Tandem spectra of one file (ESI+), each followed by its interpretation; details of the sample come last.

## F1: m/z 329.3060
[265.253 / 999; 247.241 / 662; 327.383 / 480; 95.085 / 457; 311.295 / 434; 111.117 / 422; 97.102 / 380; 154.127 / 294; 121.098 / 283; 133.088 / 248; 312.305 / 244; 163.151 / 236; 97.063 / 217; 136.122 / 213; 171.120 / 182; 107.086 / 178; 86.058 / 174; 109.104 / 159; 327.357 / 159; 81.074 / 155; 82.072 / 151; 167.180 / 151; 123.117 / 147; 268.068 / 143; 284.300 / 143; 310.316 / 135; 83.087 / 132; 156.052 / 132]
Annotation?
Ion formula C20H41O3+; adduct and structure open. Observed at 383 s.

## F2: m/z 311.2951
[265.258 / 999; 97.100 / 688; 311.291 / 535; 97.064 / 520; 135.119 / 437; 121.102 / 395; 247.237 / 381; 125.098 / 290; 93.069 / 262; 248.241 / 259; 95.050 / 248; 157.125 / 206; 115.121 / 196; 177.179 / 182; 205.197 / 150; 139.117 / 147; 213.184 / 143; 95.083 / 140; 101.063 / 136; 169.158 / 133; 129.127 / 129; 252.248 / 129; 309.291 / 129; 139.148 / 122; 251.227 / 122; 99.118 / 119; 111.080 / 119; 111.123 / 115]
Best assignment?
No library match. No formula scored well. Low-mass fragments fit 139.148 C10H19+, 99.118 C7H15+. Observed at 383 s.

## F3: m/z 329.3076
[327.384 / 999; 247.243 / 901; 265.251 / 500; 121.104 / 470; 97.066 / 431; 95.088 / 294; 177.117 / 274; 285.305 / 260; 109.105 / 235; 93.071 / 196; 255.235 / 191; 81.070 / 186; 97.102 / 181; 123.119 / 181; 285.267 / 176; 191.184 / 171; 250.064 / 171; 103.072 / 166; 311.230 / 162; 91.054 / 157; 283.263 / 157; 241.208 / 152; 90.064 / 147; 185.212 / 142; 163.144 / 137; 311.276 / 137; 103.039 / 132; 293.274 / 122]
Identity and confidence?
Ion formula C20H41O3+; adduct and structure open. This scan alone may not settle the call. Much of the strong signal is not assigned to this ion. Observed at 384 s.

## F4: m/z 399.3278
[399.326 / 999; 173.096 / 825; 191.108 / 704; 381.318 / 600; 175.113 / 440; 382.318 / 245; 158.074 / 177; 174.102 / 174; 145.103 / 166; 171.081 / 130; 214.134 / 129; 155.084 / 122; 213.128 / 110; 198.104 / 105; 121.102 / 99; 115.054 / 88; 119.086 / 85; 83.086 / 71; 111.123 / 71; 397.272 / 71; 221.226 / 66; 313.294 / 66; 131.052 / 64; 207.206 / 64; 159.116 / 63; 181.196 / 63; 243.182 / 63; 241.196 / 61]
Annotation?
Likely formula C27H42O2 ([M+H]+, ion C27H43O2+). Class: Steroids and steroid derivatives. Observed at 389 s.
Structure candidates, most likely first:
  CC(C)CCCC(C)C1CCC2C3=C(CCC21C)C1(C)CCC(O)CC1=CC3=O as [M+H]+ 0.19
  CC1=C(C=CC2=CCCC3(C)C2CCC3C(C)CCCC(C)C)CC(O)CC1=O as [M+H]+ 0.07
  5alpha,8alpha-epidioxycholest-6-en-3beta-ol, CC(C)CCCC(C)C1CCC2C1(C)CCC1C23C=CC2(CC(O)CCC12C)OO3 as [M+H-H2O]+ 0.06
  CC(C)CCCC(C)C1CCC2C3=C(CCC21C)C1(C)CCC(=O)C2OC21CC3 as [M+H]+ 0.04
  not listed 0.64
Peaks:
  83.086: C6H11+
  115.054: C9H7+
  119.086: C9H11+
  121.102: C9H13+
  171.081: C12H11O+
  173.096: C12H13O+
  175.113: C12H15O+
  181.196: C13H25+
  191.108: C12H15O2+
  198.104: C14H14O+•
  213.128: C15H17O+
  241.196: C18H25+
  381.318: C27H41O+
  399.326: C27H43O2+ (precursor)

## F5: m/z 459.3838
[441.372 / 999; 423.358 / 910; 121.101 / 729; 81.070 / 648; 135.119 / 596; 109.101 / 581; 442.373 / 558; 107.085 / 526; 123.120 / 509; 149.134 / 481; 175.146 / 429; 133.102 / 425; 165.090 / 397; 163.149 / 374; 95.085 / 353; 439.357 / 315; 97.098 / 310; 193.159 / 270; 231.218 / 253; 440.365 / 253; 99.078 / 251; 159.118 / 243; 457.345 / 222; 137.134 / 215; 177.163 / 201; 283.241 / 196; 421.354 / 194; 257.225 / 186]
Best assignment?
Likely formula C30H50O3 ([M+H]+, ion C30H51O3+). Observed at 389 s.

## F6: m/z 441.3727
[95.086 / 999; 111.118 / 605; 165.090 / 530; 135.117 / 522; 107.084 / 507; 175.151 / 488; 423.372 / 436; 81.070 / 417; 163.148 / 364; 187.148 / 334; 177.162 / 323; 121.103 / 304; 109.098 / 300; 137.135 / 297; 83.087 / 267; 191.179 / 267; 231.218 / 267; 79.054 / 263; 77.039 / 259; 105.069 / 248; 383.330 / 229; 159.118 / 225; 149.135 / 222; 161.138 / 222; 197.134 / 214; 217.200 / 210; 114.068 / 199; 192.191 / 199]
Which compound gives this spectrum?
Likely formula C30H48O2 ([M+H]+, ion C30H49O2+). Observed at 390 s.

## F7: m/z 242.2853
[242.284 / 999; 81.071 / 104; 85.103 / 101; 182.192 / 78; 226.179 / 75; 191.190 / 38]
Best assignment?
Ion formula C16H36N+; adduct and structure open. Observed at 391 s.

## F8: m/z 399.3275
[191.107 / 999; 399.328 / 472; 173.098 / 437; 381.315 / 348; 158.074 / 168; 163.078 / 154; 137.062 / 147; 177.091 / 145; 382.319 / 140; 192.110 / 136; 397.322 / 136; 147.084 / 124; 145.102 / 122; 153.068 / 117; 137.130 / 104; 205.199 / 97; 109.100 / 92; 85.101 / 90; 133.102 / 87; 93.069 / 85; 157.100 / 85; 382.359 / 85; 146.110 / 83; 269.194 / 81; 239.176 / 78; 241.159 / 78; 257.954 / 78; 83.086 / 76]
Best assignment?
Ion formula C27H43O2+; adduct and structure open. Observed at 391 s.

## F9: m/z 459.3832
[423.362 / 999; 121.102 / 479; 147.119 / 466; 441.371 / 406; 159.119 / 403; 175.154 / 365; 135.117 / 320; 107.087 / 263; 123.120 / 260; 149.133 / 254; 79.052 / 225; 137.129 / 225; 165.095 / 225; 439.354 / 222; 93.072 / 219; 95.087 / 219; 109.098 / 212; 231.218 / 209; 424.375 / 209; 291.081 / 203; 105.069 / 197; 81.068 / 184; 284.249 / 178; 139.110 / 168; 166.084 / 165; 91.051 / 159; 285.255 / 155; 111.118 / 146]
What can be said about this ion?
Ion formula C30H51O3+; adduct and structure open. Much of the strong signal is not assigned to this ion. Observed at 391 s.

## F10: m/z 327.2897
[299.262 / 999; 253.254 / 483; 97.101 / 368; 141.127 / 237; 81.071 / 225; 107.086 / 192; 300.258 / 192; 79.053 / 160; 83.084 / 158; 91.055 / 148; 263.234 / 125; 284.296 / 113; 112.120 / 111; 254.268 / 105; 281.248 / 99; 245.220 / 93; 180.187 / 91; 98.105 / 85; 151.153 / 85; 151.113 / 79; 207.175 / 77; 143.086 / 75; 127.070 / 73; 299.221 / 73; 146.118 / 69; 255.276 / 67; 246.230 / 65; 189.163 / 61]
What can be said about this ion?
Tentative composition C20H39O3+. This scan alone may not settle the call. Observed at 393 s.

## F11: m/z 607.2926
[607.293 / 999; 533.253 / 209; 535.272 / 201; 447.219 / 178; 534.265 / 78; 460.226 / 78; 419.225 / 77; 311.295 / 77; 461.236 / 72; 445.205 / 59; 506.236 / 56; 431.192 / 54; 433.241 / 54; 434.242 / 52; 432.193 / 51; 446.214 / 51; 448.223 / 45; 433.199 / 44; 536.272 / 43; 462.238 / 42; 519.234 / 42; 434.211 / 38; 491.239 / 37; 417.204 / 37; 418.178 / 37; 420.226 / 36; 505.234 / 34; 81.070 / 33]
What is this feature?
Likely formula C36H38N4O5 ([M+H]+, ion C36H39N4O5+). Class: Tetrapyrroles and derivatives. Observed at 393 s.
Peaks:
  81.070: C6H9+
  417.204: C25H27N3O3+•
  418.178: C24H24N3O4+
  431.192: C30H25NO2+•
  432.193: C25H26N3O4+
  433.199: C34H25+
  445.205: C29H25N4O+
  446.214: C31H28NO2+
  461.236: C30H29N4O+
  462.238: C27H32N3O4+
  491.239: C35H29N3+•
  506.236: C33H32NO4+
  519.234: C36H29N3O+•
  533.253: C33H33N4O3+
  534.265: C35H36NO4+
  535.272: C33H35N4O3+
  536.272: C34H36N2O4+•
  607.293: C36H39N4O5+ (precursor)

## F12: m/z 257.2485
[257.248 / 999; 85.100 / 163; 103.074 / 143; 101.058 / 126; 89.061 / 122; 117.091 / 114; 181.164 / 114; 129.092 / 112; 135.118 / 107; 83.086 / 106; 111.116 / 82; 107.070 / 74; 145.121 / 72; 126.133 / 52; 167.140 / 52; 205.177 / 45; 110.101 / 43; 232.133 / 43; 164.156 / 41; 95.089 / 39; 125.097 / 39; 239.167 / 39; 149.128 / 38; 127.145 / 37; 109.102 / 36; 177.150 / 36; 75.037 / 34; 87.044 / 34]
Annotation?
Ion formula C16H33O2+; adduct and structure open. Observed at 394 s.

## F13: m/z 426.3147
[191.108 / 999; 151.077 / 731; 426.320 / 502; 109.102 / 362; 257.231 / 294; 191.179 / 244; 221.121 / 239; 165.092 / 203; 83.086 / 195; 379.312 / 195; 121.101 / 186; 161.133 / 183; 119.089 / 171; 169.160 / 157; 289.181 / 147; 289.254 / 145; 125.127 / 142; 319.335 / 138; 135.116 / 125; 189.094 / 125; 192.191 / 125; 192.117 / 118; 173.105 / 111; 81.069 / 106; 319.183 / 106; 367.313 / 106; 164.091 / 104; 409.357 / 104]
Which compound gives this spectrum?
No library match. No formula scored well. Low-mass fragments fit 161.133 C12H17+, 109.102 C8H13+, 83.086 C6H11+. Observed at 396 s.

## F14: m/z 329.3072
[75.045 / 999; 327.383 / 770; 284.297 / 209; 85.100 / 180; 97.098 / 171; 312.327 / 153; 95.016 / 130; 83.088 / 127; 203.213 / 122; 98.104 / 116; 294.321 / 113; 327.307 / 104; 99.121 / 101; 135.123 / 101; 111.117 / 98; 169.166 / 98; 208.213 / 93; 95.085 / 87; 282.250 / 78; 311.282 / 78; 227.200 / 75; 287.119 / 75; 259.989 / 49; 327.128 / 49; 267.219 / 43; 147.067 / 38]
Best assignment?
Likely formula C20H40O3 ([M+H]+, ion C20H41O3+). Much of the strong signal is not assigned to this ion. Observed at 397 s.

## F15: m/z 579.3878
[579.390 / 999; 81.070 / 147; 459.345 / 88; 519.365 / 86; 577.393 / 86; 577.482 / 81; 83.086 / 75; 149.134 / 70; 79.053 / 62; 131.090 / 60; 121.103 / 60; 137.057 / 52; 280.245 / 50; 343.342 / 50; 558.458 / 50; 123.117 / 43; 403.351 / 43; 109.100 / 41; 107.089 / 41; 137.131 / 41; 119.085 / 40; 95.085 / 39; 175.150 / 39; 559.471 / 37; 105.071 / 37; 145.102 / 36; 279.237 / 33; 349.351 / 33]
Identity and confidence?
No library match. No formula scored well. Neutral losses: C2H4O2 to 519.365. Low-mass fragments fit 145.102 C11H13+, 123.117 C9H15+, 121.103 C9H13+, 119.085 C9H11+, 105.071 C8H9+, 83.086 C6H11+, 81.070 C6H9+. Observed at 397 s.

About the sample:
Sample origin: Homo sapiens
MS platform: maXis
Extract: 90% ethanol
Material: feces (swab extract)
Data set: AMG 500 09202016
Repository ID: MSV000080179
